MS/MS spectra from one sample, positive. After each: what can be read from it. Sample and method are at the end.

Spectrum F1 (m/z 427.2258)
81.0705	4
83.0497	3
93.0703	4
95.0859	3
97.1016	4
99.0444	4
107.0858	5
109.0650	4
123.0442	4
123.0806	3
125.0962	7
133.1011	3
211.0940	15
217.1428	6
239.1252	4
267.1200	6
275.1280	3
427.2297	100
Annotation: Small ions: 133.1011 C10H13+, 123.0442 C7H7O2+, 109.0650 C7H9O+, 107.0858 C8H11+, 99.0444 C5H7O2+, 97.1016 C7H13+, 95.0859 C7H11+, 93.0703 C7H9+, 83.0497 C5H7O+, 81.0705 C6H9+. It comes off at 3.8 min.

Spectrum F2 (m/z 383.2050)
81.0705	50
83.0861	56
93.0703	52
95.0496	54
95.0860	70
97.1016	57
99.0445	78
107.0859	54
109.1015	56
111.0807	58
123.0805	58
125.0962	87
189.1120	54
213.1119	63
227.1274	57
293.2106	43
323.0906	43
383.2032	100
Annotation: Tentative composition C18H32NaO7+. This spectrum alone may not be enough to confirm it. Estimated probability 0.55. It comes off at 3.8 min.
Structure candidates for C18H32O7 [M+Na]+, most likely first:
- Tributyl citrate, CCCCOC(=O)CC(O)(CC(=O)OCCCC)C(=O)OCCCC, p=36%
- none of these, p=64%
Assigned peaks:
- 383.2032 C18H32NaO7+ (precursor)
- 227.1274 C12H19O4+
- 213.1119 C11H17O4+
- 189.1120 C9H17O4+
- 111.0807 C7H11O+
- 109.1015 C8H13+
- 107.0859 C8H11+
- 99.0445 C5H7O2+
- 97.1016 C7H13+
- 95.0860 C7H11+
- 95.0496 C6H7O+
- 93.0703 C7H9+
- 83.0861 C6H11+
- 81.0705 C6H9+

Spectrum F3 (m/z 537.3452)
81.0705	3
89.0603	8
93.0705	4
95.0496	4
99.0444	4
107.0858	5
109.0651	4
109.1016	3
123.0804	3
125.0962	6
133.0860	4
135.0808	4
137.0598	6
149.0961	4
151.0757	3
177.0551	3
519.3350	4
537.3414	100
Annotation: Mass differences fit H2O to 519.3350. Small ions: 149.0961 C10H13O+, 133.0860 C6H13O3+, 109.1016 C8H13+, 109.0651 C7H9O+, 107.0858 C8H11+, 99.0444 C5H7O2+, 95.0496 C6H7O+, 93.0705 C7H9+, 89.0603 C4H9O2+, 81.0705 C6H9+. Ranked ion formulas (unconfirmed): C27H53O8S+ (score 0.19, explains 100%). It comes off at 3.8 min.

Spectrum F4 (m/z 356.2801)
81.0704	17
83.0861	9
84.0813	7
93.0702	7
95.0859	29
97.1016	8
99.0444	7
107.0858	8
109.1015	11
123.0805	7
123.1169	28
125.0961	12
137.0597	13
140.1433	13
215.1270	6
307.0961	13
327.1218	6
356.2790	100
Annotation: Ranked ion formulas (unconfirmed): C20H38NO4+ (score 0.65, explains 87%). Assuming C20H38NO4+: assigned ions: 215.1270 C11H19O4+, 137.0597 C8H9O2+, 123.1169 C9H15+, 109.1015 C8H13+, 107.0858 C8H11+, 99.0444 C5H7O2+, 97.1016 C7H13+, 95.0859 C7H11+, 93.0702 C7H9+, 83.0861 C6H11+, 81.0704 C6H9+. It comes off at 3.9 min.

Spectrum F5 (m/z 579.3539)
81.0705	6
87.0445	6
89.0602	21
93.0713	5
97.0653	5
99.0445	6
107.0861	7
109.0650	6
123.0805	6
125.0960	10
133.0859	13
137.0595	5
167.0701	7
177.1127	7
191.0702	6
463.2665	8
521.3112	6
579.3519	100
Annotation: Tentative composition C32H51O9+. This scan alone may not settle the call. Estimated probability 0.62. It comes off at 3.9 min.
Assigned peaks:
- 579.3519 C32H51O9+ (precursor)
- 521.3112 C29H45O8+
- 191.0702 C11H11O3+
- 167.0701 C9H11O3+
- 137.0595 C8H9O2+
- 109.0650 C7H9O+
- 107.0861 C8H11+
- 99.0445 C5H7O2+
- 97.0653 C6H9O+
- 87.0445 C4H7O2+
- 81.0705 C6H9+

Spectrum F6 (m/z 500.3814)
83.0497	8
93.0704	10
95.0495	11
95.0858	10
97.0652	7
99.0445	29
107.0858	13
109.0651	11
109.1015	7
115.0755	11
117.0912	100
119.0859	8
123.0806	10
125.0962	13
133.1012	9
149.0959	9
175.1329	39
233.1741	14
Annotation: [M+NH4]+ of C24H50O9; a weak lead is PPG (8), CC(O)COC(C)COC(C)COC(C)COC(C)COC(C)COC(C)COC(C)CO or something close to it. Estimated probability 0.57. It comes off at 3.9 min.
Structure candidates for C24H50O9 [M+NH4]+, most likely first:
- PPG (8), CC(O)COC(C)COC(C)COC(C)COC(C)COC(C)COC(C)COC(C)CO, p=22%
- CC(O)COC(C)COC(C)COC(C)COCC(C)OCC(C)OCC(C)OCC(C)O, p=4%
- OCCCOCCCOCCCOCCCOCCCOCCCOCCCOCCCO, p=3%
- none of these, p=71%
Assigned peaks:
- 233.1741 C12H25O4+
- 175.1329 C9H19O3+
- 149.0959 C10H13O+
- 133.1012 C10H13+
- 119.0859 C9H11+
- 117.0912 C6H13O2+
- 115.0755 C6H11O2+
- 109.1015 C8H13+
- 109.0651 C7H9O+
- 107.0858 C8H11+
- 99.0445 C5H7O2+
- 97.0652 C6H9O+
- 95.0858 C7H11+
- 95.0495 C6H7O+
- 93.0704 C7H9+
- 83.0497 C5H7O+

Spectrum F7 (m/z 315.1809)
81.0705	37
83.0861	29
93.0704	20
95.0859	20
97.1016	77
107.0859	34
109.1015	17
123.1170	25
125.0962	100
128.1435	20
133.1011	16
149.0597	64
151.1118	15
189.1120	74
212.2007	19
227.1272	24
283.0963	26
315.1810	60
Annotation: Small ions: 151.1118 C10H15O+, 133.1011 C10H13+, 128.1435 C8H18N+, 123.1170 C9H15+, 109.1015 C8H13+, 107.0859 C8H11+, 97.1016 C7H13+, 95.0859 C7H11+, 93.0704 C7H9+, 83.0861 C6H11+, 81.0705 C6H9+. It comes off at 3.9 min.

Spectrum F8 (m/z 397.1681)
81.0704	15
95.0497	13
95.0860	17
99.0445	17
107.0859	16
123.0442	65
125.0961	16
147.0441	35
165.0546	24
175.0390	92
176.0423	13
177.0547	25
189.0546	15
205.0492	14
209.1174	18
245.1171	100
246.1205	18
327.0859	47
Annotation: Small ions: 123.0442 C7H7O2+, 107.0859 C8H11+, 99.0445 C5H7O2+, 95.0860 C7H11+, 95.0497 C6H7O+, 81.0704 C6H9+. Ranked ion formulas (unconfirmed): C20H29O6S+ (score 0.16, explains 85%). It comes off at 3.9 min.

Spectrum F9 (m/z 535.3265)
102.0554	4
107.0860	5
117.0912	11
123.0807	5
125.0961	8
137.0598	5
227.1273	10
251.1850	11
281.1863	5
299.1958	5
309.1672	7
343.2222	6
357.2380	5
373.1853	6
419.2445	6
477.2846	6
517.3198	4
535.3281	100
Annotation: Small ions: 117.0912 C6H13O2+, 107.0860 C8H11+, 102.0554 C4H8NO2+. It comes off at 3.9 min.

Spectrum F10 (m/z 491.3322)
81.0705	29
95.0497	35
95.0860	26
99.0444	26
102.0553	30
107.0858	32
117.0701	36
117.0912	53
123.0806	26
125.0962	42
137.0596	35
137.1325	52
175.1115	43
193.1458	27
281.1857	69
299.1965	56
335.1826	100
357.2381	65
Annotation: Small ions: 137.1325 C10H17+, 117.0912 C6H13O2+, 117.0701 C9H9+, 107.0858 C8H11+, 102.0553 C4H8NO2+, 99.0444 C5H7O2+, 95.0860 C7H11+, 95.0497 C6H7O+, 81.0705 C6H9+. Ranked ion formulas (unconfirmed): C24H47N2O8+ (score 0.38, explains 93%). It comes off at 3.9 min.

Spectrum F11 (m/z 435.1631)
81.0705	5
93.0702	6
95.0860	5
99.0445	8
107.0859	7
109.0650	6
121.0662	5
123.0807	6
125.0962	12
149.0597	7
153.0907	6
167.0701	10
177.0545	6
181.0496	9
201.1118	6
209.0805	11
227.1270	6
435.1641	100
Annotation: Tentative composition C22H27O9+. Another ion of the same compound would help confirm this. Estimated probability 0.73. It comes off at 3.9 min.
Assigned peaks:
- 435.1641 C22H27O9+ (precursor)
- 227.1270 C12H19O4+
- 209.0805 C11H13O4+
- 201.1118 C10H17O4+
- 181.0496 C9H9O4+
- 177.0545 C10H9O3+
- 167.0701 C9H11O3+
- 153.0907 C9H13O2+
- 149.0597 C9H9O2+
- 109.0650 C7H9O+
- 107.0859 C8H11+
- 99.0445 C5H7O2+
- 95.0860 C7H11+
- 93.0702 C7H9+
- 81.0705 C6H9+

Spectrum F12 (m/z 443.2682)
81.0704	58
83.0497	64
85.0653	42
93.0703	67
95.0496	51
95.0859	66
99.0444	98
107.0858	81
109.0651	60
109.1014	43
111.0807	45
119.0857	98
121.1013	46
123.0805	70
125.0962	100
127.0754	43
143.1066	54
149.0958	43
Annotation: Small ions: 143.1066 C8H15O2+, 127.0754 C7H11O2+, 121.1013 C9H13+, 119.0857 C9H11+, 111.0807 C7H11O+, 109.1014 C8H13+, 109.0651 C7H9O+, 107.0858 C8H11+, 99.0444 C5H7O2+, 95.0859 C7H11+, 95.0496 C6H7O+, 93.0703 C7H9+, 85.0653 C5H9O+, 83.0497 C5H7O+, 81.0704 C6H9+. Ranked ion formulas (unconfirmed): C29H35N2O2+ (score 0.19, explains 100%). It comes off at 4.0 min.

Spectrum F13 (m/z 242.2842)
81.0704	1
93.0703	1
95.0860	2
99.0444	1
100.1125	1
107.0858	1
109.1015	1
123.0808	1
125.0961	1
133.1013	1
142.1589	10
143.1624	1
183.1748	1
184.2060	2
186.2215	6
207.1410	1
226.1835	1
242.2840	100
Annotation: Likely Tetrabutylammonium, CCCC[N+](CCCC)(CCCC)CCCC (C16H36N, [M]+). Estimated probability 0.82. It comes off at 4.0 min.
Structure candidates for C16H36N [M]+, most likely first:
- Tetrabutylammonium, CCCC[N+](CCCC)(CCCC)CCCC, p=82%
- none of these, p=18%
Assigned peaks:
- 242.2840 C16H36N+ (precursor)
- 186.2215 C12H28N+
- 184.2060 C12H26N+
- 142.1589 C9H20N+
- 100.1125 C6H14N+

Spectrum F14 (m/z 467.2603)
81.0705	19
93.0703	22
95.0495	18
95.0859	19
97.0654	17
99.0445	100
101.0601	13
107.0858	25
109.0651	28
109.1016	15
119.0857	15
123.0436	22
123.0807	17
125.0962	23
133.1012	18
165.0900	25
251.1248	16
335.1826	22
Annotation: Small ions: 133.1012 C10H13+, 119.0857 C9H11+, 109.1016 C8H13+, 109.0651 C7H9O+, 107.0858 C8H11+, 101.0601 C5H9O2+, 99.0445 C5H7O2+, 97.0654 C6H9O+, 95.0859 C7H11+, 95.0495 C6H7O+, 93.0703 C7H9+, 81.0705 C6H9+. Ranked ion formulas (unconfirmed): C20H39N2O10+ (score 0.15, explains 95%). It comes off at 4.0 min.

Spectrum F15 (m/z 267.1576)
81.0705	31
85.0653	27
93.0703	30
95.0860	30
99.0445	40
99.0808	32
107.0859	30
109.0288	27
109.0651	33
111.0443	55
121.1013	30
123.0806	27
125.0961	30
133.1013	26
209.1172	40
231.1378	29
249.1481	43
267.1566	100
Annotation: Mass differences fit H2O to 249.1481, 2 H2O to 231.1378. Small ions: 133.1013 C10H13+, 121.1013 C9H13+, 111.0443 C6H7O2+, 109.0651 C7H9O+, 109.0288 C6H5O2+, 107.0859 C8H11+, 99.0808 C6H11O+, 99.0445 C5H7O2+, 95.0860 C7H11+, 93.0703 C7H9+, 85.0653 C5H9O+, 81.0705 C6H9+. It comes off at 4.0 min.

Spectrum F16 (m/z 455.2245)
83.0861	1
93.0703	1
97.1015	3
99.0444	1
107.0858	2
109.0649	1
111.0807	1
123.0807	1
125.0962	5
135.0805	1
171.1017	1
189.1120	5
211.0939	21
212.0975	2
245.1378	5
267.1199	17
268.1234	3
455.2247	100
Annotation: Tentative composition C21H36NaO9+. It comes off at 4.0 min.
Assigned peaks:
- 455.2247 C21H36NaO9+ (precursor)
- 267.1199 C12H20NaO5+
- 245.1378 C12H21O5+
- 211.0939 C9H16NaO4+
- 189.1120 C9H17O4+
- 171.1017 C9H15O3+
- 111.0807 C7H11O+
- 109.0649 C7H9O+
- 107.0858 C8H11+
- 99.0444 C5H7O2+
- 97.1015 C7H13+
- 93.0703 C7H9+
- 83.0861 C6H11+

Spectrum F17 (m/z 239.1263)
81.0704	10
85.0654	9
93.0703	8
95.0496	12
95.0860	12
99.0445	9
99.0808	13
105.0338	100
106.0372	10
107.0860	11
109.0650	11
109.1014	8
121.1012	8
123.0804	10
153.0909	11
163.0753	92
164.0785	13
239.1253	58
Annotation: Small ions: 121.1012 C9H13+, 109.1014 C8H13+, 109.0650 C7H9O+, 107.0860 C8H11+, 99.0808 C6H11O+, 99.0445 C5H7O2+, 95.0860 C7H11+, 93.0703 C7H9+, 85.0654 C5H9O+, 81.0704 C6H9+. It comes off at 4.0 min.

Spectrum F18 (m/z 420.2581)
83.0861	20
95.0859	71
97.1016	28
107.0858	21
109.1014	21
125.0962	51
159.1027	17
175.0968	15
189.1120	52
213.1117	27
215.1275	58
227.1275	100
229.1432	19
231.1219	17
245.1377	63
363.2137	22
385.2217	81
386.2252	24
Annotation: Tentative composition C20H38NO8+. It comes off at 4.0 min.
Assigned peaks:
- 385.2217 C20H33O7+
- 245.1377 C12H21O5+
- 231.1219 C11H19O5+
- 229.1432 C12H21O4+
- 227.1275 C12H19O4+
- 215.1275 C11H19O4+
- 213.1117 C11H17O4+
- 189.1120 C9H17O4+
- 175.0968 C8H15O4+
- 159.1027 C8H15O3+
- 109.1014 C8H13+
- 107.0858 C8H11+
- 97.1016 C7H13+
- 95.0859 C7H11+
- 83.0861 C6H11+

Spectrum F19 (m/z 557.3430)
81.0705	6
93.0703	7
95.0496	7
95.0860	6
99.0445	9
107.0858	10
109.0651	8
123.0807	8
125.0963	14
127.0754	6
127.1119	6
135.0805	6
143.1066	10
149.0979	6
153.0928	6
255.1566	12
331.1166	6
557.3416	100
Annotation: Small ions: 127.1119 C8H15O+, 127.0754 C7H11O2+, 109.0651 C7H9O+, 107.0858 C8H11+, 99.0445 C5H7O2+, 95.0860 C7H11+, 95.0496 C6H7O+, 93.0703 C7H9+, 81.0705 C6H9+. It comes off at 4.0 min.

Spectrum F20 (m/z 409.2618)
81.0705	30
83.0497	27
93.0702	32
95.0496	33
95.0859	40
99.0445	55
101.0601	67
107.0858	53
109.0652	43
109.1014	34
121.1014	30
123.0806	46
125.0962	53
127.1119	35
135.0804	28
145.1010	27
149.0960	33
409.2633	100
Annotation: Ranked ion formulas (unconfirmed): C20H41O6S+ (score 0.83, explains 100%). The first would be C20H40O6S as [M+H]+. Assuming C20H41O6S+: fragments: 149.0960 C10H13O+, 145.1010 C11H13+, 127.1119 C8H15O+, 121.1014 C9H13+, 109.1014 C8H13+, 109.0652 C7H9O+, 107.0858 C8H11+, 101.0601 C5H9O2+, 99.0445 C5H7O2+, 95.0859 C7H11+, 95.0496 C6H7O+, 93.0702 C7H9+, 83.0497 C5H7O+, 81.0705 C6H9+. It comes off at 4.0 min.

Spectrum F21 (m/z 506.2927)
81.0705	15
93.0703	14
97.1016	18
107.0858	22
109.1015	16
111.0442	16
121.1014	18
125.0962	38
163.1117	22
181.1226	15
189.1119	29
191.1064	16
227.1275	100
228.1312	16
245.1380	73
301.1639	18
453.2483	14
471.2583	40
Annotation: Tentative composition C24H44NO10+. Estimated probability 0.88. It comes off at 4.1 min.
Assigned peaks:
- 471.2583 C24H39O9+
- 453.2483 C24H37O8+
- 301.1639 C15H25O6+
- 245.1380 C12H21O5+
- 227.1275 C12H19O4+
- 191.1064 C12H15O2+
- 189.1119 C9H17O4+
- 181.1226 C11H17O2+
- 163.1117 C11H15O+
- 121.1014 C9H13+
- 111.0442 C6H7O2+
- 109.1015 C8H13+
- 107.0858 C8H11+
- 97.1016 C7H13+
- 93.0703 C7H9+
- 81.0705 C6H9+

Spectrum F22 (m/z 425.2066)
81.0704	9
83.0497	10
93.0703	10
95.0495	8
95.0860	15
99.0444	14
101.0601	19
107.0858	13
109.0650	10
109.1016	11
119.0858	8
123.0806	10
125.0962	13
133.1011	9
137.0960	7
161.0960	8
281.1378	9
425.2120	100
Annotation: Small ions: 133.1011 C10H13+, 119.0858 C9H11+, 109.1016 C8H13+, 109.0650 C7H9O+, 107.0858 C8H11+, 101.0601 C5H9O2+, 99.0444 C5H7O2+, 95.0860 C7H11+, 95.0495 C6H7O+, 93.0703 C7H9+, 83.0497 C5H7O+, 81.0704 C6H9+. It comes off at 4.1 min.

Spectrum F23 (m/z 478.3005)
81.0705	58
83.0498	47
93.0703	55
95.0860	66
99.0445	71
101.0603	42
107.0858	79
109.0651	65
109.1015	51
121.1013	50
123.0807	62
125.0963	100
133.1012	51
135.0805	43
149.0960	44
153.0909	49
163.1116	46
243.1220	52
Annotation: Tentative composition C23H44NO9+. Estimated probability 0.58. It comes off at 4.1 min.
Assigned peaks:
- 243.1220 C12H19O5+
- 163.1116 C11H15O+
- 153.0909 C9H13O2+
- 149.0960 C10H13O+
- 133.1012 C10H13+
- 121.1013 C9H13+
- 109.1015 C8H13+
- 109.0651 C7H9O+
- 107.0858 C8H11+
- 101.0603 C5H9O2+
- 99.0445 C5H7O2+
- 95.0860 C7H11+
- 93.0703 C7H9+
- 83.0498 C5H7O+
- 81.0705 C6H9+

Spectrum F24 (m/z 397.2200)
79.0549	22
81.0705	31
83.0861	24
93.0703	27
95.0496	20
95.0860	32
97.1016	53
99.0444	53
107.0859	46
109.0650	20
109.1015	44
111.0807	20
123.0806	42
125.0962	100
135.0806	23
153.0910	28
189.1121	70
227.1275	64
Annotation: Small ions: 111.0807 C7H11O+, 109.1015 C8H13+, 109.0650 C7H9O+, 107.0859 C8H11+, 99.0444 C5H7O2+, 97.1016 C7H13+, 95.0860 C7H11+, 95.0496 C6H7O+, 93.0703 C7H9+, 83.0861 C6H11+, 81.0705 C6H9+, 79.0549 C6H7+. Ranked ion formulas (unconfirmed): C21H33O7+ (score 0.14, explains 96%); C19H34NaO7+ (score 0.09, explains 96%). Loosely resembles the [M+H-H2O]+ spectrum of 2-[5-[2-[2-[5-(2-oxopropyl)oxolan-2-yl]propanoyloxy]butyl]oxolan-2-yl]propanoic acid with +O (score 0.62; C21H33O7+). It comes off at 4.1 min.

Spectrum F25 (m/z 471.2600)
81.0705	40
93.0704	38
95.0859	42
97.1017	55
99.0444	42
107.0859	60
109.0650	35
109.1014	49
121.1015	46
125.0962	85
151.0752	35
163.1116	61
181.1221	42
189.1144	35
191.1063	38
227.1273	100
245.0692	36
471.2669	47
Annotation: C24H39O9+; most likely C24H38O9 as [M+H]+. No structure assigned. Estimated probability 0.77. It comes off at 4.1 min.
Assigned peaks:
- 227.1273 C12H19O4+
- 191.1063 C12H15O2+
- 181.1221 C11H17O2+
- 163.1116 C11H15O+
- 151.0752 C9H11O2+
- 121.1015 C9H13+
- 109.1014 C8H13+
- 109.0650 C7H9O+
- 107.0859 C8H11+
- 99.0444 C5H7O2+
- 97.1017 C7H13+
- 95.0859 C7H11+
- 93.0704 C7H9+
- 81.0705 C6H9+

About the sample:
Source given for the study: environmental samples
Mass spectrometer: Q-Exactive
Preparation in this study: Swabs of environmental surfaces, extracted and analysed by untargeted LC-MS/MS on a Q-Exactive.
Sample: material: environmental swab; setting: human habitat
Data set: MS Human Habitat Group 2
